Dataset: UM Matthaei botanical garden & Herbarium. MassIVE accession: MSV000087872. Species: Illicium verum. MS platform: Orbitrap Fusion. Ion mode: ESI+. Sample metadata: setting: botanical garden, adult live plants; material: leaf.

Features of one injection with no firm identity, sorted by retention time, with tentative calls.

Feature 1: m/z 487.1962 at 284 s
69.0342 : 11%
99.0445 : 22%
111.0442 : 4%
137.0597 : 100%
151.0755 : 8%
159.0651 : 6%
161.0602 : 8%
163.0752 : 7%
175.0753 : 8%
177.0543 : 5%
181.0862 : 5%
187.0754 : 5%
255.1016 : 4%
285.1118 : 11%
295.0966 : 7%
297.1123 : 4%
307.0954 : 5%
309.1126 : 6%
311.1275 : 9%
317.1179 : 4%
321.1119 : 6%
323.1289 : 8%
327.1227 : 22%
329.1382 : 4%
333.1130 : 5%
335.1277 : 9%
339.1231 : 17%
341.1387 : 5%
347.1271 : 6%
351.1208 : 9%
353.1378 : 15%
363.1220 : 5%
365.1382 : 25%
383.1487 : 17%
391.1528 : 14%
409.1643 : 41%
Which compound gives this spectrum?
Best ion formula, uncertain: C26H31O9+. This scan alone may not settle the call.
Assigned peaks: 69.0342 C4H5O+; 99.0445 C5H7O2+; 111.0442 C6H7O2+; 151.0755 C9H11O2+; 159.0651 C7H11O4+; 161.0602 C10H9O2+; 163.0752 C10H11O2+; 175.0753 C11H11O2+; 177.0543 C10H9O3+; 181.0862 C10H13O3+; 187.0754 C12H11O2+; 255.1016 C16H15O3+; 285.1118 C17H17O4+; 295.0966 C18H15O4+; 297.1123 C18H17O4+; 307.0954 C19H15O4+; 309.1126 C19H17O4+; 311.1275 C19H19O4+; 321.1119 C20H17O4+; 323.1289 C20H19O4+; 327.1227 C19H19O5+; 329.1382 C19H21O5+; 335.1277 C21H19O4+; 339.1231 C20H19O5+; 341.1387 C20H21O5+; 353.1378 C21H21O5+; 365.1382 C22H21O5+; 383.1487 C22H23O6+; 391.1528 C24H23O5+ loss of C2H8O4; 409.1643 C24H25O6+ loss of C2H6O3

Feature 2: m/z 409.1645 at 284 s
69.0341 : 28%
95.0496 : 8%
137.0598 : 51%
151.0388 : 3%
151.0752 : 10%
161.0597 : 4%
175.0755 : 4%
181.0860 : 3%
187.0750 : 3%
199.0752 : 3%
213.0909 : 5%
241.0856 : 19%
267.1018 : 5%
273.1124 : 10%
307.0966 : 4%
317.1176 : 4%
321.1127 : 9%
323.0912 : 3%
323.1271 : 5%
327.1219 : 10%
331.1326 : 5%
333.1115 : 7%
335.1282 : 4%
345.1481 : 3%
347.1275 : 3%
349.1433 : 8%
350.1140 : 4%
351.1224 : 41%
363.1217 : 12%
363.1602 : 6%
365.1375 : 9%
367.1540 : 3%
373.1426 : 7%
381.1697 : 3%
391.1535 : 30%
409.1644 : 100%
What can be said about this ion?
Ion C24H25O6+, likely [M+H]+ of C24H24O6; structure open.
Assigned peaks: 69.0341 C4H5O+; 95.0496 C6H7O+; 151.0388 C8H7O3+; 151.0752 C9H11O2+; 161.0597 C10H9O2+; 175.0755 C11H11O2+; 181.0860 C10H13O3+; 187.0750 C12H11O2+; 199.0752 C13H11O2+; 213.0909 C14H13O2+; 241.0856 C15H13O3+; 267.1018 C17H15O3+; 273.1124 C16H17O4+; 307.0966 C19H15O4+; 317.1176 C21H17O3+ loss of C3H8O3; 321.1127 C20H17O4+ loss of C4H8O2; 323.0912 C19H15O5+ loss of C5H10O; 323.1271 C20H19O4+ loss of C4H6O2; 327.1219 C19H19O5+ loss of C5H6O; 331.1326 C22H19O3+ loss of C2H6O3; 333.1115 C21H17O4+ loss of C3H8O2; 335.1282 C21H19O4+ loss of C3H6O2; 345.1481 C23H21O3+ loss of CH2O2 + H2O; 347.1275 C22H19O4+ loss of C2H6O2; 349.1433 C22H21O4+ loss of C2H4O2; 351.1224 C21H19O5+ loss of C3H6O; 363.1217 C22H19O5+ loss of C2H6O; 363.1602 C23H23O4+ loss of CH2O2; 365.1375 C22H21O5+ loss of C2H4O; 367.1540 C22H23O5+ loss of C2H2O; 373.1426 C24H21O4+ loss of 2 H2O; 381.1697 C23H25O5+ loss of CO; 391.1535 C24H23O5+ loss of H2O; 409.1644 C24H25O6+ (precursor)

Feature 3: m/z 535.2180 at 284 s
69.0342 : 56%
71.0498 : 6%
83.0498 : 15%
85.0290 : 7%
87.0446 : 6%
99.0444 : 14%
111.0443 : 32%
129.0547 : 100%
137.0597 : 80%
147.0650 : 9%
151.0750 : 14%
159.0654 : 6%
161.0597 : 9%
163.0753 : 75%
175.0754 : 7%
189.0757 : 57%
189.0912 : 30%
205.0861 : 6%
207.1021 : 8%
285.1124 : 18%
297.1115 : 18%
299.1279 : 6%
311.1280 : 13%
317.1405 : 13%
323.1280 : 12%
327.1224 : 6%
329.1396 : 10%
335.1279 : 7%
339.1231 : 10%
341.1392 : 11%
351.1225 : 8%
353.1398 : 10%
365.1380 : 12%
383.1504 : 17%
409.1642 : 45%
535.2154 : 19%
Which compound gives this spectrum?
Ion C27H35O11+, likely [M+H]+ of C27H34O11; structure open.
Assigned peaks: 69.0342 C4H5O+; 71.0498 C4H7O+; 83.0498 C5H7O+; 85.0290 C4H5O2+; 87.0446 C4H7O2+; 99.0444 C5H7O2+; 111.0443 C6H7O2+; 129.0547 C6H9O3+; 147.0650 C6H11O4+; 151.0750 C9H11O2+; 159.0654 C7H11O4+; 161.0597 C10H9O2+; 163.0753 C10H11O2+; 175.0754 C11H11O2+; 189.0757 C8H13O5+; 189.0912 C12H13O2+; 205.0861 C12H13O3+; 207.1021 C12H15O3+; 285.1124 C17H17O4+; 297.1115 C18H17O4+; 299.1279 C18H19O4+; 311.1280 C19H19O4+; 317.1405 C18H21O5+; 323.1280 C20H19O4+; 327.1224 C19H19O5+; 329.1396 C19H21O5+; 339.1231 C20H19O5+; 341.1392 C20H21O5+; 353.1398 C21H21O5+; 383.1504 C22H23O6+; 409.1642 C24H25O6+; 535.2154 C27H35O11+ (precursor)

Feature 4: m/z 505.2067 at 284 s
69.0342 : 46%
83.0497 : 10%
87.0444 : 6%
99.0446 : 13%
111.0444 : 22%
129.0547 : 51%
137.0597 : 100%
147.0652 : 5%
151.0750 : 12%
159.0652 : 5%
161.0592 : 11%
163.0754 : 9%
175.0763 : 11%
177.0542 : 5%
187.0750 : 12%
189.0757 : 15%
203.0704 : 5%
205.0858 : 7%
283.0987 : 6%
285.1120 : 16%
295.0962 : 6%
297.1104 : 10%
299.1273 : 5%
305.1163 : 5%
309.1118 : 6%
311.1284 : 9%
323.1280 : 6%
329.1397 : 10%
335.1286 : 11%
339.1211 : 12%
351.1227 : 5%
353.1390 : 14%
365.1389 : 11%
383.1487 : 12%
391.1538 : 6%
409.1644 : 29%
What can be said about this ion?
Ion C26H33O10+, likely [M+H]+ of C26H32O10; structure open.
Assigned peaks: 69.0342 C4H5O+; 83.0497 C5H7O+; 87.0444 C4H7O2+; 99.0446 C5H7O2+; 111.0444 C6H7O2+; 129.0547 C6H9O3+; 147.0652 C6H11O4+; 151.0750 C9H11O2+; 159.0652 C7H11O4+; 161.0592 C10H9O2+; 163.0754 C10H11O2+; 175.0763 C11H11O2+; 177.0542 C10H9O3+; 187.0750 C12H11O2+; 189.0757 C8H13O5+; 203.0704 C12H11O3+; 205.0858 C12H13O3+; 285.1120 C17H17O4+; 295.0962 C18H15O4+; 299.1273 C18H19O4+; 309.1118 C19H17O4+; 311.1284 C19H19O4+; 323.1280 C20H19O4+; 329.1397 C19H21O5+; 339.1211 C20H19O5+; 353.1390 C21H21O5+; 383.1487 C22H23O6+; 391.1538 C24H23O5+; 409.1644 C24H25O6+ loss of C2H8O4

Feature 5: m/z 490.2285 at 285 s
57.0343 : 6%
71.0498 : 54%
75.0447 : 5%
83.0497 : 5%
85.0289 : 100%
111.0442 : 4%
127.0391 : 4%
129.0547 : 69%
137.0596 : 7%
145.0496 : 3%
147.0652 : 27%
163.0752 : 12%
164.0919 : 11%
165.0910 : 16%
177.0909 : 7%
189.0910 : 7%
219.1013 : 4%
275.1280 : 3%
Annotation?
[M+NH4]+ of C22H32O11; a weak lead is Eugenol rutinoside, C=CCc1ccc(OC2OC(COC3OC(C)C(O)C(O)C3O)C(O)C(O)C2O)c(OC)c1 or something close to it.
Chance of each structure for C22H32O11 [M+NH4]+: Eugenol rutinoside, C=CCc1ccc(OC2OC(COC3OC(C)C(O)C(O)C3O)C(O)C(O)C2O)c(OC)c1, p=35%; not listed, p=65%
Assigned peaks: 57.0343 C3H5O+; 71.0498 C4H7O+; 75.0447 C3H7O2+; 83.0497 C5H7O+; 85.0289 C4H5O2+; 127.0391 C6H7O3+; 129.0547 C6H9O3+; 147.0652 C6H11O4+; 163.0752 C10H11O2+; 164.0919 C6H14NO4+; 165.0910 C10H13O2+; 177.0909 C11H13O2+; 189.0910 C12H13O2+

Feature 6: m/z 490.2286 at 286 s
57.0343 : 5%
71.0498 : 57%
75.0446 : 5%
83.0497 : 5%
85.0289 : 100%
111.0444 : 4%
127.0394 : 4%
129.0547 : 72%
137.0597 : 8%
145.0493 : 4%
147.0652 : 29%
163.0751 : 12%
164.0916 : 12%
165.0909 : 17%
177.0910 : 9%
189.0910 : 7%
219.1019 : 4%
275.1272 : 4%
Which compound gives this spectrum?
[M+NH4]+ of C22H32O11; a weak lead is Eugenol rutinoside, C=CCc1ccc(OC2OC(COC3OC(C)C(O)C(O)C3O)C(O)C(O)C2O)c(OC)c1 or something close to it.
Chance of each structure for C22H32O11 [M+NH4]+: Eugenol rutinoside, C=CCc1ccc(OC2OC(COC3OC(C)C(O)C(O)C3O)C(O)C(O)C2O)c(OC)c1, p=35%; not listed, p=65%
Assigned peaks: 57.0343 C3H5O+; 71.0498 C4H7O+; 75.0446 C3H7O2+; 83.0497 C5H7O+; 85.0289 C4H5O2+; 129.0547 C6H9O3+; 147.0652 C6H11O4+; 163.0751 C10H11O2+; 164.0916 C6H14NO4+; 165.0909 C10H13O2+; 177.0910 C11H13O2+; 189.0910 C12H13O2+; 219.1019 C13H15O3+

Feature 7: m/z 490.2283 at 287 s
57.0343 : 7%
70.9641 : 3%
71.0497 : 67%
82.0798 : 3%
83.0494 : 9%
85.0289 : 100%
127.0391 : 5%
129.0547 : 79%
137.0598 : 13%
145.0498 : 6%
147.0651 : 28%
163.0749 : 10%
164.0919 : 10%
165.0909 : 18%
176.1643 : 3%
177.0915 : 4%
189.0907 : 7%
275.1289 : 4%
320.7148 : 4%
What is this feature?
[M+NH4]+ of C22H32O11; a weak lead is Eugenol rutinoside, C=CCc1ccc(OC2OC(COC3OC(C)C(O)C(O)C3O)C(O)C(O)C2O)c(OC)c1 or something close to it.
Chance of each structure for C22H32O11 [M+NH4]+: Eugenol rutinoside, C=CCc1ccc(OC2OC(COC3OC(C)C(O)C(O)C3O)C(O)C(O)C2O)c(OC)c1, p=35%; not listed, p=65%
Assigned peaks: 57.0343 C3H5O+; 71.0497 C4H7O+; 83.0494 C5H7O+; 85.0289 C4H5O2+; 127.0391 C6H7O3+; 129.0547 C6H9O3+; 145.0498 C6H9O4+; 147.0651 C6H11O4+; 163.0749 C10H11O2+; 164.0919 C6H14NO4+; 165.0909 C10H13O2+; 177.0915 C11H13O2+; 189.0907 C12H13O2+

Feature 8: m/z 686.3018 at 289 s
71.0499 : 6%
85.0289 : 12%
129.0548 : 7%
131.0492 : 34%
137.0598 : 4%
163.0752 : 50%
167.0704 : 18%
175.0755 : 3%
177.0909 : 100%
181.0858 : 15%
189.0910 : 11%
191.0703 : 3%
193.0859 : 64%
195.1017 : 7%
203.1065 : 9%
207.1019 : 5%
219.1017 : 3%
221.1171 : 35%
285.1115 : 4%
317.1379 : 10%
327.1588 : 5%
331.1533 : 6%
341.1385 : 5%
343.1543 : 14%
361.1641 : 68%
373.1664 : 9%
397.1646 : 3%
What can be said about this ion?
[M+NH4]+ of C32H44O15; a weak lead is COc1cc(C2Oc3c(OC)cc(CCCOC4OC(CO)C(O)C(O)C4O)cc3C2COC2OC(C)C(O)C(O)C2O)ccc1O or something close to it. Likely class: 2-arylbenzofuran flavonoids.
Assigned peaks: 71.0499 C4H7O+; 85.0289 C4H5O2+; 129.0548 C6H9O3+; 131.0492 C9H7O+; 163.0752 C10H11O2+; 167.0704 C9H11O3+; 177.0909 C11H13O2+; 181.0858 C10H13O3+; 189.0910 C12H13O2+; 193.0859 C11H13O3+; 195.1017 C11H15O3+; 203.1065 C13H15O2+; 207.1019 C12H15O3+; 221.1171 C13H17O3+; 317.1379 C18H21O5+; 327.1588 C20H23O4+; 331.1533 C19H23O5+; 341.1385 C20H21O5+; 343.1543 C20H23O5+; 361.1641 C20H25O6+; 373.1664 C21H25O6+

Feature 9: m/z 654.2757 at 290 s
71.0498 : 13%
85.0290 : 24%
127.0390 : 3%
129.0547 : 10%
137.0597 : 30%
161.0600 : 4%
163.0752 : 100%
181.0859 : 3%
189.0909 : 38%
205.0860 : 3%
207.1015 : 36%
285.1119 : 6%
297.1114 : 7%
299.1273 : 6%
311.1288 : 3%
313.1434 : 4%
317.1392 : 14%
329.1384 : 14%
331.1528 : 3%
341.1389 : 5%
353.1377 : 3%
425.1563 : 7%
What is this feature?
Ion C31H44NO14+, likely [M+NH4]+ of C31H40O14; structure open.
Assigned peaks: 71.0498 C4H7O+; 85.0290 C4H5O2+; 129.0547 C6H9O3+; 161.0600 C10H9O2+; 163.0752 C10H11O2+; 189.0909 C12H13O2+; 207.1015 C12H15O3+; 285.1119 C17H17O4+; 297.1114 C18H17O4+; 299.1273 C18H19O4+; 317.1392 C18H21O5+; 329.1384 C19H21O5+; 341.1389 C20H21O5+

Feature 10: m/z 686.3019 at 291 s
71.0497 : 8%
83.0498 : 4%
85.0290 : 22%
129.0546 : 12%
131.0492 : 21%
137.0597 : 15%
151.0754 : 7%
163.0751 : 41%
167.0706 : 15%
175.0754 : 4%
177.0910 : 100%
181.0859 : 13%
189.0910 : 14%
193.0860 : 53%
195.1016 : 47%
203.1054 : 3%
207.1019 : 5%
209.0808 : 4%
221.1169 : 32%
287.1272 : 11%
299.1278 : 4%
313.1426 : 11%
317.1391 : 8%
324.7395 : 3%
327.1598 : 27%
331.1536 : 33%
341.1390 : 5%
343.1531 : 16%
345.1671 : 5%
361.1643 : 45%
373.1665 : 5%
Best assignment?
[M+NH4]+ of C32H44O15; a weak lead is COc1cc(C2Oc3c(OC)cc(CCCOC4OC(CO)C(O)C(O)C4O)cc3C2COC2OC(C)C(O)C(O)C2O)ccc1O or something close to it. Likely class: 2-arylbenzofuran flavonoids.
Assigned peaks: 71.0497 C4H7O+; 83.0498 C5H7O+; 85.0290 C4H5O2+; 129.0546 C6H9O3+; 131.0492 C9H7O+; 151.0754 C9H11O2+; 163.0751 C10H11O2+; 167.0706 C9H11O3+; 175.0754 C11H11O2+; 177.0910 C11H13O2+; 181.0859 C10H13O3+; 189.0910 C12H13O2+; 193.0860 C11H13O3+; 195.1016 C11H15O3+; 207.1019 C12H15O3+; 221.1169 C13H17O3+; 287.1272 C17H19O4+; 313.1426 C19H21O4+; 317.1391 C18H21O5+; 327.1598 C20H23O4+; 331.1536 C19H23O5+; 341.1390 C20H21O5+; 343.1531 C20H23O5+; 361.1643 C20H25O6+; 373.1665 C21H25O6+

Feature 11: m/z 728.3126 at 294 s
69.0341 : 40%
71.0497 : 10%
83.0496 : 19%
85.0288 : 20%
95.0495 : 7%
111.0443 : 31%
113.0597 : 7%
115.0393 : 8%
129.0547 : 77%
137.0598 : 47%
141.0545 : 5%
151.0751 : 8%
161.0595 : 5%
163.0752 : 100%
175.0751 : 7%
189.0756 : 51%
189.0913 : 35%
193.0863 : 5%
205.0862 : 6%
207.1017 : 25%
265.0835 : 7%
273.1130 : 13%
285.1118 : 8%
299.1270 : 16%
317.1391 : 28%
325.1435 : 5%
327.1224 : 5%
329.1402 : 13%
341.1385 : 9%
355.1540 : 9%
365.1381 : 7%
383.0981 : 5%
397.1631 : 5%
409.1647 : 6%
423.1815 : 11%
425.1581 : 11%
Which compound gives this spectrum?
Ion C34H50NO16+, likely [M+NH4]+ of C34H46O16; structure open.
Assigned peaks: 69.0341 C4H5O+; 71.0497 C4H7O+; 83.0496 C5H7O+; 85.0288 C4H5O2+; 95.0495 C6H7O+; 111.0443 C6H7O2+; 113.0597 C6H9O2+; 115.0393 C5H7O3+; 129.0547 C6H9O3+; 141.0545 C7H9O3+; 151.0751 C9H11O2+; 161.0595 C10H9O2+; 163.0752 C10H11O2+; 175.0751 C11H11O2+; 189.0756 C8H13O5+; 189.0913 C12H13O2+; 193.0863 C11H13O3+; 205.0862 C12H13O3+; 207.1017 C12H15O3+; 273.1130 C16H17O4+; 285.1118 C17H17O4+; 299.1270 C18H19O4+; 317.1391 C18H21O5+; 325.1435 C20H21O4+; 327.1224 C19H19O5+; 329.1402 C19H21O5+; 341.1385 C20H21O5+; 355.1540 C21H23O5+; 365.1381 C22H21O5+; 383.0981 C17H19O10+; 397.1631 C23H25O6+

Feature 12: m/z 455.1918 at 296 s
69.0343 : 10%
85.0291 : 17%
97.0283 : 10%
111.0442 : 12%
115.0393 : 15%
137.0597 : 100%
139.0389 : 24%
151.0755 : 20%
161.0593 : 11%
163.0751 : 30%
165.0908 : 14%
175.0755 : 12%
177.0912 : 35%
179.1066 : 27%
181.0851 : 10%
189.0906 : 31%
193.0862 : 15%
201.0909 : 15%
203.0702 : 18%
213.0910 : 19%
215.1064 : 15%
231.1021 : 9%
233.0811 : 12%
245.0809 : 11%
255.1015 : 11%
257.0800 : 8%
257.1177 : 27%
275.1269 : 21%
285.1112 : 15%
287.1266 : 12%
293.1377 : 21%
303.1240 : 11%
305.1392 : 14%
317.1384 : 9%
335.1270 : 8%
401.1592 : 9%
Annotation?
Precursor loses C6H10O5 to 293.1377, C6H12O6 to 275.1269. Formula candidates: C22H31O10+, score 0.52; C23H27N4O6+, score 0.12. If right, neutral C22H30O10, [M+H]+. Under C22H31O10+: fragment formulas: 401.1592 C22H25O7+, 335.1270 C21H19O4+, 317.1384 C18H21O5+, 305.1392 C17H21O5+, 303.1240 C17H19O5+, 293.1377 C16H21O5+, 287.1266 C17H19O4+, 275.1269 C16H19O4+, 257.1177 C16H17O3+, 245.0809 C14H13O4+, 233.0811 C13H13O4+, 231.1021 C14H15O3+, 215.1064 C14H15O2+, 213.0910 C14H13O2+, 203.0702 C12H11O3+, 201.0909 C13H13O2+, 193.0862 C11H13O3+, 189.0906 C12H13O2+, 181.0851 C10H13O3+, 179.1066 C11H15O2+, 177.0912 C11H13O2+, 175.0755 C11H11O2+, 165.0908 C10H13O2+, 163.0751 C10H11O2+, 161.0593 C10H9O2+, 151.0755 C9H11O2+, 139.0389 C7H7O3+, 115.0393 C5H7O3+, 111.0442 C6H7O2+, 97.0283 C5H5O2+, 85.0291 C4H5O2+, 69.0343 C4H5O+. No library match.

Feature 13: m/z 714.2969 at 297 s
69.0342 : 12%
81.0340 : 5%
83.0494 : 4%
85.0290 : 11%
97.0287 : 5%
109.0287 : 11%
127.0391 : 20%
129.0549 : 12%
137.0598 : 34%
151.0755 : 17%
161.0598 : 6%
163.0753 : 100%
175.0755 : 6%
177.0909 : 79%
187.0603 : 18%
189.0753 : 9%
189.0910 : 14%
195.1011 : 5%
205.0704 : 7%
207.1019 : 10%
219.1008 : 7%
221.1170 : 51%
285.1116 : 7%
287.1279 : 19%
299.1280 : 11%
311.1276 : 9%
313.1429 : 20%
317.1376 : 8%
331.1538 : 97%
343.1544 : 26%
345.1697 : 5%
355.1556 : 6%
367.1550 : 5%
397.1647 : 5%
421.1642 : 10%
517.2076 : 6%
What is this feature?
Best ion formula, uncertain: C33H48NO16+.
Assigned peaks: 69.0342 C4H5O+; 81.0340 C5H5O+; 83.0494 C5H7O+; 85.0290 C4H5O2+; 97.0287 C5H5O2+; 109.0287 C6H5O2+; 127.0391 C6H7O3+; 129.0549 C6H9O3+; 151.0755 C9H11O2+; 161.0598 C10H9O2+; 163.0753 C10H11O2+; 175.0755 C11H11O2+; 177.0909 C11H13O2+; 187.0603 C8H11O5+; 189.0753 C8H13O5+; 189.0910 C12H13O2+; 195.1011 C11H15O3+; 205.0704 C8H13O6+; 207.1019 C12H15O3+; 219.1008 C13H15O3+; 221.1170 C13H17O3+; 285.1116 C17H17O4+; 287.1279 C17H19O4+; 299.1280 C18H19O4+; 311.1276 C19H19O4+; 313.1429 C19H21O4+; 317.1376 C18H21O5+; 331.1538 C19H23O5+; 343.1544 C20H23O5+; 345.1697 C20H25O5+; 355.1556 C21H23O5+; 367.1550 C22H23O5+; 397.1647 C23H25O6+; 517.2076 C27H33O10+

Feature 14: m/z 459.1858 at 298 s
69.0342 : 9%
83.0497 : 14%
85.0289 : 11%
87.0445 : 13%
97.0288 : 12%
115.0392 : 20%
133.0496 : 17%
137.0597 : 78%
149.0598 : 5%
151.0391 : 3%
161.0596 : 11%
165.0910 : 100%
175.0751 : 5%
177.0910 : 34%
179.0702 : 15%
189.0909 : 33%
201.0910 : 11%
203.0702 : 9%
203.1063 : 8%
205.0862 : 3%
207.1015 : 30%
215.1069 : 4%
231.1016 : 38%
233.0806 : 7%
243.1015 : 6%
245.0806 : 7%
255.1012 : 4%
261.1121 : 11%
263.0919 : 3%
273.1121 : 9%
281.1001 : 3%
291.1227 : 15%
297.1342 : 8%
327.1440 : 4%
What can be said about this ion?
Ion C21H31O11+, likely [M+H]+ of C21H30O11; structure open.
Assigned peaks: 69.0342 C4H5O+; 83.0497 C5H7O+; 85.0289 C4H5O2+; 87.0445 C4H7O2+; 97.0288 C5H5O2+; 115.0392 C5H7O3+; 133.0496 C5H9O4+; 149.0598 C9H9O2+; 161.0596 C10H9O2+; 165.0910 C10H13O2+; 175.0751 C11H11O2+; 177.0910 C11H13O2+; 179.0702 C10H11O3+; 189.0909 C12H13O2+; 201.0910 C13H13O2+; 203.0702 C12H11O3+; 203.1063 C13H15O2+; 207.1015 C12H15O3+; 231.1016 C14H15O3+; 233.0806 C13H13O4+; 243.1015 C15H15O3+; 245.0806 C14H13O4+; 261.1121 C15H17O4+; 291.1227 C16H19O5+; 297.1342 C15H21O6+

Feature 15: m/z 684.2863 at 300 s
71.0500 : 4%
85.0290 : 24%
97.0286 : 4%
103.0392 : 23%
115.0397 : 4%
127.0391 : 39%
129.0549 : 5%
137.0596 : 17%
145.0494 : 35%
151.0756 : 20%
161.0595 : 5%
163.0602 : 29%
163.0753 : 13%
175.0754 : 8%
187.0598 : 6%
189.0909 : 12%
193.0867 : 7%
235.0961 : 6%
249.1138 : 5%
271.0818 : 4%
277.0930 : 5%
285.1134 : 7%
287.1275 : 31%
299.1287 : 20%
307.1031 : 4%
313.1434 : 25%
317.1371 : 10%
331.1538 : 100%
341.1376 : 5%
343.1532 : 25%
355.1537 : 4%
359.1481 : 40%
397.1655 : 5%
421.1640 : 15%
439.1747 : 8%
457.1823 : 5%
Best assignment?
Ion C32H46NO15+, likely [M+NH4]+ of C32H42O15; structure open.
Assigned peaks: 85.0290 C4H5O2+; 97.0286 C5H5O2+; 103.0392 C4H7O3+; 115.0397 C5H7O3+; 127.0391 C6H7O3+; 129.0549 C6H9O3+; 145.0494 C6H9O4+; 151.0756 C9H11O2+; 161.0595 C10H9O2+; 163.0602 C6H11O5+; 163.0753 C10H11O2+; 175.0754 C11H11O2+; 187.0598 C8H11O5+; 189.0909 C12H13O2+; 193.0867 C11H13O3+; 235.0961 C13H15O4+; 249.1138 C14H17O4+; 277.0930 C11H17O8+; 285.1134 C17H17O4+; 287.1275 C17H19O4+; 299.1287 C18H19O4+; 313.1434 C19H21O4+; 317.1371 C18H21O5+; 331.1538 C19H23O5+; 341.1376 C20H21O5+; 343.1532 C20H23O5+; 355.1537 C21H23O5+; 359.1481 C20H23O6+; 397.1655 C23H25O6+

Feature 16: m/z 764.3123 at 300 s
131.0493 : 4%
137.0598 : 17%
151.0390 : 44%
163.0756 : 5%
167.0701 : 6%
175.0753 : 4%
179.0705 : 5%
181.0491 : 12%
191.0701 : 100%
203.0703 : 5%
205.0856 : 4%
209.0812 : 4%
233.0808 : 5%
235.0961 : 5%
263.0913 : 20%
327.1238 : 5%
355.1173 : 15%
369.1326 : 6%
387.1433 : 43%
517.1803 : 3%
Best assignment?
[M+NH4]+ of C37H46O16; a weak lead is COc1cc(C2OC(c3cc(OC)c(OC(CO)C(O)c4ccc(OC5OC(CO)C(O)C(O)C5O)c(OC)c4)c(OC)c3)C3COCC23)ccc1O or something close to it.
Assigned peaks: 131.0493 C9H7O+; 151.0390 C8H7O3+; 163.0756 C10H11O2+; 167.0701 C9H11O3+; 175.0753 C11H11O2+; 179.0705 C10H11O3+; 181.0491 C9H9O4+; 191.0701 C11H11O3+; 203.0703 C12H11O3+; 205.0856 C12H13O3+; 209.0812 C11H13O4+; 233.0808 C13H13O4+; 235.0961 C13H15O4+; 263.0913 C14H15O5+; 327.1238 C19H19O5+; 355.1173 C20H19O6+; 369.1326 C21H21O6+; 387.1433 C21H23O7+
